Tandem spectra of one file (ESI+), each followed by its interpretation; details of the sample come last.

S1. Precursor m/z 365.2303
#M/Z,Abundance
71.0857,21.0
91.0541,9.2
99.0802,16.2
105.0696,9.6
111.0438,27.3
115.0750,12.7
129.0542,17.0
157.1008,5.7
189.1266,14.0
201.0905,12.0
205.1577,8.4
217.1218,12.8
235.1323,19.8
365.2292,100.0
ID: Formula candidates: C21H33O5+ 0.85. Assuming C21H33O5+: fragment formulas: 235.1323 C14H19O3+, 217.1218 C14H17O2+, 205.1577 C14H21O+, 189.1266 C13H17O+, 157.1008 C12H13+, 129.0542 C6H9O3+, 115.0750 C6H11O2+, 111.0438 C6H7O2+, 105.0696 C8H9+, 99.0802 C6H11O+, 91.0541 C7H7+, 71.0857 C5H11+. RT = 5.9 min

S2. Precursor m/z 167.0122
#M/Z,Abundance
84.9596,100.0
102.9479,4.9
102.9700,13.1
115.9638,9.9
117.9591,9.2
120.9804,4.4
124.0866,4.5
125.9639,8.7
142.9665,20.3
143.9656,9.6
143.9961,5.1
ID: Likely inorganic or metal-containing ion. RT = 5.8 min

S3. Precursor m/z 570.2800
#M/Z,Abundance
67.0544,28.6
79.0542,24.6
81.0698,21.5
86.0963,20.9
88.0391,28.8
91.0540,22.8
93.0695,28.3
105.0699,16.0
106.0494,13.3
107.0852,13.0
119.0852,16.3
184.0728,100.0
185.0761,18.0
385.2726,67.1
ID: A weak lead: LPS 22:6, C28H44NO9P, [M+H]+. RT = 5.9 min.
Peak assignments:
  m/z 385.2726 C25H37O3+
  m/z 184.0728 C5H15NO4P+
  m/z 119.0852 C9H11+
  m/z 107.0852 C8H11+
  m/z 106.0494 C3H8NO3+
  m/z 105.0699 C8H9+
  m/z 93.0695 C7H9+
  m/z 91.0540 C7H7+
  m/z 88.0391 C3H6NO2+
  m/z 86.0963 C5H12N+
  m/z 81.0698 C6H9+
  m/z 79.0542 C6H7+
  m/z 67.0544 C5H7+

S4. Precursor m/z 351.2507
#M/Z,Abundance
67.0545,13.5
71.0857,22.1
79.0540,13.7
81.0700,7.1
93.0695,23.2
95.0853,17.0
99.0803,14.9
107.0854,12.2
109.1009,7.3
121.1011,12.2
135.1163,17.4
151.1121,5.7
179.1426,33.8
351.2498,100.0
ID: Formula candidates: C21H35O4+ 0.53. The first would be C21H34O4 as [M+H]+. Assuming C21H35O4+: fragment formulas: 179.1426 C12H19O+, 151.1121 C10H15O+, 135.1163 C10H15+, 121.1011 C9H13+, 109.1009 C8H13+, 107.0854 C8H11+, 99.0803 C6H11O+, 95.0853 C7H11+, 93.0695 C7H9+, 81.0700 C6H9+, 79.0540 C6H7+, 71.0857 C5H11+, 67.0545 C5H7+. RT = 6.0 min

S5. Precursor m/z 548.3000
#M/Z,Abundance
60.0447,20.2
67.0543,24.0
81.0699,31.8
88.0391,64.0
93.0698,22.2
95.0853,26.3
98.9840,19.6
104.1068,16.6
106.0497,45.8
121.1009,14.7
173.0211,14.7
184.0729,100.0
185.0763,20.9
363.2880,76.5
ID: A weak lead: LPS 20:3, C26H46NO9P, [M+H]+. RT = 6.2 min.
Peak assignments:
  m/z 363.2880 C23H39O3+
  m/z 184.0729 C5H15NO4P+
  m/z 173.0211 C3H10O6P+
  m/z 121.1009 C9H13+
  m/z 106.0497 C3H8NO3+
  m/z 104.1068 C5H14NO+
  m/z 98.9840 H4O4P+
  m/z 95.0853 C7H11+
  m/z 93.0698 C7H9+
  m/z 88.0391 C3H6NO2+
  m/z 81.0699 C6H9+
  m/z 67.0543 C5H7+
  m/z 60.0447 C2H6NO+

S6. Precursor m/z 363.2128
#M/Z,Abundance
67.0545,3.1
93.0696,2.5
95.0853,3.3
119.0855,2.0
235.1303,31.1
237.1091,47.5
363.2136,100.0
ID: Likely formula C19H32O5 ([M+Na]+, ion C19H32NaO5+). RT = 6.0 min.
Peak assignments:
  m/z 363.2136 C19H32NaO5+ (precursor)
  m/z 237.1091 C11H18NaO4+
  m/z 235.1303 C12H20NaO3+
  m/z 119.0855 C9H11+
  m/z 95.0853 C7H11+
  m/z 93.0696 C7H9+
  m/z 67.0545 C5H7+

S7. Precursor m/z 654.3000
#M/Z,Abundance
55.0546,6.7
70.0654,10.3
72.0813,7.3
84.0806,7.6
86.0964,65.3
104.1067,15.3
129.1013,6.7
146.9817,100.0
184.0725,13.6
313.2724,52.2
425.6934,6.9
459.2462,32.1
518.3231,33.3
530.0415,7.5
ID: By mass alone: 104.1067 C5H14NO+, 86.0964 C5H12N+, 84.0806 C5H10N+, 70.0654 C4H8N+, 55.0546 C4H7+. Possible markers: 104.1067 (choline). RT = 6.1 min

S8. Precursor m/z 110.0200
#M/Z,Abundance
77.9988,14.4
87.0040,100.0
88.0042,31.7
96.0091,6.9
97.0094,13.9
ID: Probably not a sample metabolite as such: magnesium adduct ion, MgC2H4N3O+. RT = 6.1 min

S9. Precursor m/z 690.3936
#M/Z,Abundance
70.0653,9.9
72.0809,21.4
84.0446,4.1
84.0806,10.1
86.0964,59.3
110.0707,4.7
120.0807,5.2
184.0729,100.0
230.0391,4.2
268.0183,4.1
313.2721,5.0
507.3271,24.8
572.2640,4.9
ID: The ion is C32H62NNaO11P+. Likely class: Glycerophospholipids. A better scan would help confirm this. RT = 6.2 min.
Peak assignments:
  m/z 507.3271 C27H48NaO7+
  m/z 313.2721 C19H37O3+
  m/z 268.0183 C5H12NNaO8P+
  m/z 120.0807 C8H10N+
  m/z 86.0964 C5H12N+
  m/z 84.0806 C5H10N+
  m/z 84.0446 C4H6NO+
  m/z 72.0809 C4H10N+
  m/z 70.0653 C4H8N+

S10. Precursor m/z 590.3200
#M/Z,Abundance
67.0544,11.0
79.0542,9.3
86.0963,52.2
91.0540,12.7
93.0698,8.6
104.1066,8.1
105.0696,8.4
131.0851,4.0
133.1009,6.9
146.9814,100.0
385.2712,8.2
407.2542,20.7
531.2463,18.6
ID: A weak lead: LPC 22:6, C30H50NO7P, [M+Na]+. RT = 6.0 min.
Peak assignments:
  m/z 531.2463 C27H41NaO7P+ (loss of C3H9N)
  m/z 146.9814 C2H5NaO4P+
  m/z 133.1009 C10H13+
  m/z 131.0851 C10H11+
  m/z 105.0696 C8H9+
  m/z 104.1066 C5H14NO+
  m/z 93.0698 C7H9+
  m/z 91.0540 C7H7+
  m/z 86.0963 C5H12N+
  m/z 79.0542 C6H7+
  m/z 67.0544 C5H7+

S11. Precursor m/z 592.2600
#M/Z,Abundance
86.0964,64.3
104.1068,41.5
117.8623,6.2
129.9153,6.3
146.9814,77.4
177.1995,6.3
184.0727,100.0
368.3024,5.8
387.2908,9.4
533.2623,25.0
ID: By mass alone: 104.1068 C5H14NO+, 86.0964 C5H12N+. Possible markers: 104.1068 (choline). RT = 6.1 min

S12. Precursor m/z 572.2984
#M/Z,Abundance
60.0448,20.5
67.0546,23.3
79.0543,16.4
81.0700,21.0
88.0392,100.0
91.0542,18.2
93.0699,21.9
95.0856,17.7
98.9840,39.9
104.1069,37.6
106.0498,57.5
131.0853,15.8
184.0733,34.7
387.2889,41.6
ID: A weak lead: LPS 22:5, C28H46NO9P, [M+H]+. RT = 6.2 min.
Peak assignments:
  m/z 387.2889 C25H39O3+
  m/z 184.0733 C5H15NO4P+
  m/z 131.0853 C10H11+
  m/z 106.0498 C3H8NO3+
  m/z 104.1069 C5H14NO+
  m/z 98.9840 H4O4P+
  m/z 95.0856 C7H11+
  m/z 93.0699 C7H9+
  m/z 91.0542 C7H7+
  m/z 88.0392 C3H6NO2+
  m/z 81.0700 C6H9+
  m/z 79.0543 C6H7+
  m/z 67.0546 C5H7+
  m/z 60.0448 C2H6NO+

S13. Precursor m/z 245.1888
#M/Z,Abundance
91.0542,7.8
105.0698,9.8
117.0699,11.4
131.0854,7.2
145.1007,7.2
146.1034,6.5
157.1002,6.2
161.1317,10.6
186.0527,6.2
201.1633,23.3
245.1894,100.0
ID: [M+H-H2O]+ of C17H26O2; best candidate, uncertain: 6-(4-pentylphenyl)hexanoic acid, CCCCCc1ccc(CCCCCC(=O)O)cc1. RT = 5.8 min.
Possible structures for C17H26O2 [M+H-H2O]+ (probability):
  0.65 6-(4-pentylphenyl)hexanoic acid, CCCCCc1ccc(CCCCCC(=O)O)cc1
  0.35 something else
Peak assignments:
  m/z 245.1894 C17H25O+ (precursor)
  m/z 201.1633 C15H21+ (loss of C2H4O)
  m/z 161.1317 C12H17+ (loss of C5H8O)
  m/z 157.1002 C12H13+ (loss of C5H12O)
  m/z 145.1007 C11H13+
  m/z 131.0854 C10H11+
  m/z 117.0699 C9H9+
  m/z 105.0698 C8H9+
  m/z 91.0542 C7H7+

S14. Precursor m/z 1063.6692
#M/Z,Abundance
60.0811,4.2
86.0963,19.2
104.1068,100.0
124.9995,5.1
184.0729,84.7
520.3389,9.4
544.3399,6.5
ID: By mass alone: 104.1068 C5H14NO+, 86.0963 C5H12N+. Possible markers: 104.1068 (choline). RT = 6.0 min

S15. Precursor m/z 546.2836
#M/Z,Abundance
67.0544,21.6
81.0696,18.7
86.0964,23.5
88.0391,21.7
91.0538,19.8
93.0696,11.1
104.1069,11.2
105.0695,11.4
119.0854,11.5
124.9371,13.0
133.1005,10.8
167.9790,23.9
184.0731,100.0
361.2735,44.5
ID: A weak lead: LPS 20:4, C26H44NO9P, [M+H]+. RT = 5.9 min.
Peak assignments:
  m/z 361.2735 C23H37O3+
  m/z 184.0731 C5H15NO4P+
  m/z 133.1005 C10H13+
  m/z 119.0854 C9H11+
  m/z 105.0695 C8H9+
  m/z 104.1069 C5H14NO+
  m/z 93.0696 C7H9+
  m/z 91.0538 C7H7+
  m/z 88.0391 C3H6NO2+
  m/z 86.0964 C5H12N+
  m/z 81.0696 C6H9+
  m/z 67.0544 C5H7+

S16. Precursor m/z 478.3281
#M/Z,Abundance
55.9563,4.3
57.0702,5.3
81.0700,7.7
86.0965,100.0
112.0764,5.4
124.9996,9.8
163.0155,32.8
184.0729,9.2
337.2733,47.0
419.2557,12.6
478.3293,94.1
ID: Probably LPC 16:0, C24H50NO7P, as [M+H-H2O]+. RT = 6.1 min.
Peak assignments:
  m/z 478.3293 C24H49NO6P+ (precursor)
  m/z 419.2557 C21H40O6P+ (loss of C3H9N)
  m/z 337.2733 C21H37O3+
  m/z 184.0729 C5H15NO4P+
  m/z 163.0155 C5H8O4P+
  m/z 124.9996 C2H6O4P+
  m/z 112.0764 C6H10NO+
  m/z 86.0965 C5H12N+
  m/z 81.0700 C6H9+
  m/z 57.0702 C4H9+

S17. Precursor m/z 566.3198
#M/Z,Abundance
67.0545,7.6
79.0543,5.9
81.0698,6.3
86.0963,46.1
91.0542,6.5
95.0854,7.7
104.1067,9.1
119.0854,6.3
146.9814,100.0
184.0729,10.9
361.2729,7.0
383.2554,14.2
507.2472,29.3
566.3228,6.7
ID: Likely formula C28H50NO7P ([M+Na]+, ion C28H50NNaO7P+). Likely class: Glycerophospholipids. RT = 6.0 min.
Peak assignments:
  m/z 566.3228 C28H50NNaO7P+ (precursor)
  m/z 507.2472 C25H41NaO7P+ (loss of C3H9N)
  m/z 361.2729 C23H37O3+
  m/z 146.9814 C2H5NaO4P+
  m/z 119.0854 C9H11+
  m/z 104.1067 C5H14NO+
  m/z 95.0854 C7H11+
  m/z 91.0542 C7H7+
  m/z 86.0963 C5H12N+
  m/z 81.0698 C6H9+
  m/z 79.0543 C6H7+
  m/z 67.0545 C5H7+

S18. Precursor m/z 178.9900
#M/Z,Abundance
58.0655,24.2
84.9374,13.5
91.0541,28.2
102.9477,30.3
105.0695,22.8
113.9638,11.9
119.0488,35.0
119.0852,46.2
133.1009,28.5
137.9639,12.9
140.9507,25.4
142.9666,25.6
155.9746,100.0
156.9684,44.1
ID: Likely inorganic or metal-containing ion. RT = 5.8 min

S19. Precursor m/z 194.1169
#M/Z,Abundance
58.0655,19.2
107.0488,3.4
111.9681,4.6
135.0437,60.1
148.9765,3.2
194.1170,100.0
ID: [M]+ of C11H16NO2; best candidate, uncertain: (4-carboxyphenyl)methyl-trimethylazanium, C[N+](C)(C)Cc1ccc(C(=O)O)cc1. RT = 5.8 min.
Possible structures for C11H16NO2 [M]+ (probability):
  0.57 (4-carboxyphenyl)methyl-trimethylazanium, C[N+](C)(C)Cc1ccc(C(=O)O)cc1
  0.06 (3-carboxyphenyl)methyl-trimethylazanium, C[N+](C)(C)Cc1cccc(C(=O)O)c1
  0.37 something else
Peak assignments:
  m/z 194.1170 C11H16NO2+ (precursor)
  m/z 135.0437 C8H7O2+ (loss of C3H9N)
  m/z 107.0488 C7H7O+ (loss of C4H9NO)
  m/z 58.0655 C3H8N+

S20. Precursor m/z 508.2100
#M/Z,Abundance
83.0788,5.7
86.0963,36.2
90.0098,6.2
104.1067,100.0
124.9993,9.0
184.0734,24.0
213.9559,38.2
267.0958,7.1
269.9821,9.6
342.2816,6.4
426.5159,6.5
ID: Formula candidates: C18H35N3NaO12+ 0.36. By mass alone: 104.1067 C5H14NO+, 86.0963 C5H12N+. Possible markers: 104.1067 (choline). RT = 6.2 min

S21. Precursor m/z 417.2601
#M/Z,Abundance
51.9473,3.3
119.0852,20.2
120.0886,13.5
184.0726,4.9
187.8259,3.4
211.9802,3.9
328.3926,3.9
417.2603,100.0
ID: Tentative composition C23H38NaO5+. A better scan would help confirm this. RT = 5.8 min

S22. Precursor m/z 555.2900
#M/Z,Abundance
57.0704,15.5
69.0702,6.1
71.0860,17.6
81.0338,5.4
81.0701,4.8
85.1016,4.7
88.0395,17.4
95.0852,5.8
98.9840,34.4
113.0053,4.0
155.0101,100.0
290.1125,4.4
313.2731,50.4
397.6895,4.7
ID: A weak lead: LPI 16:0, C25H49O12P, [M+H-H2O]+. RT = 6.2 min.
Peak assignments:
  m/z 313.2731 C19H37O3+
  m/z 155.0101 C3H8O5P+
  m/z 98.9840 H4O4P+
  m/z 95.0852 C7H11+
  m/z 85.1016 C6H13+
  m/z 81.0701 C6H9+
  m/z 81.0338 C5H5O+
  m/z 71.0860 C5H11+
  m/z 69.0702 C5H9+
  m/z 57.0704 C4H9+

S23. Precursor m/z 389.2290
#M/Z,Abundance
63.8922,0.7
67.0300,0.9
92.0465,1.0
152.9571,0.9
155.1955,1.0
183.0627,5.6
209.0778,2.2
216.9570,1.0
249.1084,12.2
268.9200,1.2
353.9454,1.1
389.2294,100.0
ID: Tentative composition C21H34NaO5+. RT = 6.1 min.
Peak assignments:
  m/z 389.2294 C21H34NaO5+ (precursor)
  m/z 249.1084 C12H18NaO4+
  m/z 209.0778 C9H14NaO4+
  m/z 183.0627 C7H12NaO4+

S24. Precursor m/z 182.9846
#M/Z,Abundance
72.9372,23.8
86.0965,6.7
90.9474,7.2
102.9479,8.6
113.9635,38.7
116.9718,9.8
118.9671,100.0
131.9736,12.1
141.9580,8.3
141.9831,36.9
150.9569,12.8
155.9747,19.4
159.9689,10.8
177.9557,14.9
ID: Likely inorganic or metal-containing ion. RT = 5.8 min

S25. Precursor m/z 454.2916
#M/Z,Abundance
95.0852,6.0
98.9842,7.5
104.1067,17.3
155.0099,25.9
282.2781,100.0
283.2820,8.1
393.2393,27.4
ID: Probably LPE 16:0, C21H44NO7P, as [M+H]+. RT = 5.7 min.
Peak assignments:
  m/z 393.2393 C19H38O6P+ (loss of C2H7NO)
  m/z 282.2781 C18H36NO+
  m/z 155.0099 C3H8O5P+
  m/z 104.1067 C5H14NO+
  m/z 98.9842 H4O4P+
  m/z 95.0852 C7H11+

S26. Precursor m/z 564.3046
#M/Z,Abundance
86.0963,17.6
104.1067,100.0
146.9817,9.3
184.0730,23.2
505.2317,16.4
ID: Probably LPC 20:5, C28H48NO7P, as [M+Na]+. RT = 5.8 min.
Peak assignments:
  m/z 505.2317 C25H39NaO7P+ (loss of C3H9N)
  m/z 146.9817 C2H5NaO4P+
  m/z 104.1067 C5H14NO+
  m/z 86.0963 C5H12N+

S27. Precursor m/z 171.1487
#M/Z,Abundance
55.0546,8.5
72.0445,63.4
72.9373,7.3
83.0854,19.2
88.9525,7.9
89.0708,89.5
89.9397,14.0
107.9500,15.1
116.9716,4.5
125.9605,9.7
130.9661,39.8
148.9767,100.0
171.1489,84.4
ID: Tentative composition C9H19N2O+. RT = 5.9 min.
Peak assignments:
  m/z 171.1489 C9H19N2O+ (precursor)
  m/z 89.0708 C3H9N2O+ (loss of C6H10)
  m/z 83.0854 C6H11+ (loss of C3H8N2O)
  m/z 72.0445 C3H6NO+ (loss of C6H13N)
  m/z 55.0546 C4H7+

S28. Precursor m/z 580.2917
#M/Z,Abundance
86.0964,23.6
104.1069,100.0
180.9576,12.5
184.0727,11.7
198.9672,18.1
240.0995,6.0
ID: By mass alone: 104.1069 C5H14NO+, 86.0964 C5H12N+. Possible markers: 104.1069 (choline). RT = 6.1 min

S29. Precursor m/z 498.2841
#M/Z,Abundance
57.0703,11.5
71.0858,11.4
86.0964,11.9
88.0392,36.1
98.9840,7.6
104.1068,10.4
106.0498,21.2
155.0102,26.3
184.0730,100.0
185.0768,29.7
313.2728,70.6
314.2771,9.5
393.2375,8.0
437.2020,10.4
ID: A weak lead: LPS 16:0, C22H44NO9P, [M+H]+. RT = 6.2 min.
Peak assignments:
  m/z 313.2728 C19H37O3+
  m/z 184.0730 C5H15NO4P+
  m/z 155.0102 C3H8O5P+
  m/z 106.0498 C3H8NO3+
  m/z 104.1068 C5H14NO+
  m/z 98.9840 H4O4P+
  m/z 88.0392 C3H6NO2+
  m/z 86.0964 C5H12N+
  m/z 71.0858 C5H11+
  m/z 57.0703 C4H9+

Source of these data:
Source: Mus musculus
MS platform: Q Exactive
Preparation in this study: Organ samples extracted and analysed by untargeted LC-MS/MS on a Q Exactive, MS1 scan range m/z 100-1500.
Material: thymus
Sex: female
Project: ABX 3D Mouse Plates 22-28
Keywords: 3DMouse
Accession: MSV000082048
